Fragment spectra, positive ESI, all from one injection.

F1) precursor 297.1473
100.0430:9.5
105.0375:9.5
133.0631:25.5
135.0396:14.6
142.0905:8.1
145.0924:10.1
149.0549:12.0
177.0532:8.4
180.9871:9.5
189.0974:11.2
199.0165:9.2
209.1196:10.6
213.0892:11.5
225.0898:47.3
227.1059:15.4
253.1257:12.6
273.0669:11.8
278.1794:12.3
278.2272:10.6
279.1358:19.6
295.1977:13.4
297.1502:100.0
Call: Losses from the precursor: H2O to 279.1358. Tentative composition C19H21O3+. RT = 3.1 min

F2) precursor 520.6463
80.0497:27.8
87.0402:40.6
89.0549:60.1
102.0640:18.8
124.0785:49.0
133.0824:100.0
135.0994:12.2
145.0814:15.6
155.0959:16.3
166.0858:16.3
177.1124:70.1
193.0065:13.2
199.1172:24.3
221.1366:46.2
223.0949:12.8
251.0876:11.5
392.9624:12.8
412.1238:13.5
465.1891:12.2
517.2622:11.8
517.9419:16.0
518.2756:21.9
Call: By mass alone: 135.0994 C6H15O3+, 102.0640 C3H8N3O+, 80.0497 C5H6N+. No formula scored well. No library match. RT = 3.1 min

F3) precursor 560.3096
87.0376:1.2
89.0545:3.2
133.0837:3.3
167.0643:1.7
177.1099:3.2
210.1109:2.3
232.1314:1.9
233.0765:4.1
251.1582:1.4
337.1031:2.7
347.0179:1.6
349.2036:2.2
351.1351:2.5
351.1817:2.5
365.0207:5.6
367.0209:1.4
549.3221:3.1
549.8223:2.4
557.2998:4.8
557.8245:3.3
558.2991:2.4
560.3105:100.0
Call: Tentative composition C27H46NO11+. This scan alone may not settle the call. RT = 3.0 min

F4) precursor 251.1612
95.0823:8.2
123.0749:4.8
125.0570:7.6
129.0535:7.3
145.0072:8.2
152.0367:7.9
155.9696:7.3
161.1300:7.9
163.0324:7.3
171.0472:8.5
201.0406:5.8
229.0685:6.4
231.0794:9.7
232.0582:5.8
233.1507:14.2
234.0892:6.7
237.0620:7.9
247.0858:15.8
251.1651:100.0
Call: Losses from the precursor: H2O to 233.1507. Tentative composition C15H23O3+. This spectrum alone may not be enough to confirm it. RT = 3.0 min

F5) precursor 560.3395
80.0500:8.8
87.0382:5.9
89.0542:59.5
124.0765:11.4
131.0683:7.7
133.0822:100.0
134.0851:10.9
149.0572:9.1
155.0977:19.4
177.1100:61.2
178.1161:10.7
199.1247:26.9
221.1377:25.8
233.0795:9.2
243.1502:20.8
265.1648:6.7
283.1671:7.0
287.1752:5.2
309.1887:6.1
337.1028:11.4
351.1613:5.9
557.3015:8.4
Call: By mass alone: 124.0765 C7H10NO+, 80.0500 C5H6N+. No formula scored well. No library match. RT = 3.0 min

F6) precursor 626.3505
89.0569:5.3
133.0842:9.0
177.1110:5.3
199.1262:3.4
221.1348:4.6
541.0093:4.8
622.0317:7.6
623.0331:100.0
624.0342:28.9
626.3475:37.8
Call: Tentative composition C32H52NO11+. This scan alone may not settle the call. Much of the strong signal is not assigned to this ion. RT = 3.0 min

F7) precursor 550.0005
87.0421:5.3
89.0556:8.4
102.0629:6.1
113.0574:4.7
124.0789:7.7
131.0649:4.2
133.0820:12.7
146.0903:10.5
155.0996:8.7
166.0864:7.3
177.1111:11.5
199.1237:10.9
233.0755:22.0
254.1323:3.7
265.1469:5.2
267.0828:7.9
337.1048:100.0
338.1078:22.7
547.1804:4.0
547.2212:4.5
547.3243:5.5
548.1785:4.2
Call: By mass alone: 146.0903 C5H12N3O2+, 87.0421 C4H7O2+. No formula scored well. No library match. RT = 3.2 min

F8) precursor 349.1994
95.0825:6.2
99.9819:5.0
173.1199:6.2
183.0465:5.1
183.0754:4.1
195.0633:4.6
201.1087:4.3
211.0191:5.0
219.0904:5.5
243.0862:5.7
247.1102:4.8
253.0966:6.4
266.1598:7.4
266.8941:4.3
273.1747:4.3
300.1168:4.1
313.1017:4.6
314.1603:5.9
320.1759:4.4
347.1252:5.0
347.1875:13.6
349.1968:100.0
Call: Tentative composition C20H29O5+. This scan alone may not settle the call. RT = 3.1 min

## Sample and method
Source: Homo sapiens
Instrument: maXis
Clinical group: healthy
Material: skin
Dataset: DrugMetabolism
Keywords: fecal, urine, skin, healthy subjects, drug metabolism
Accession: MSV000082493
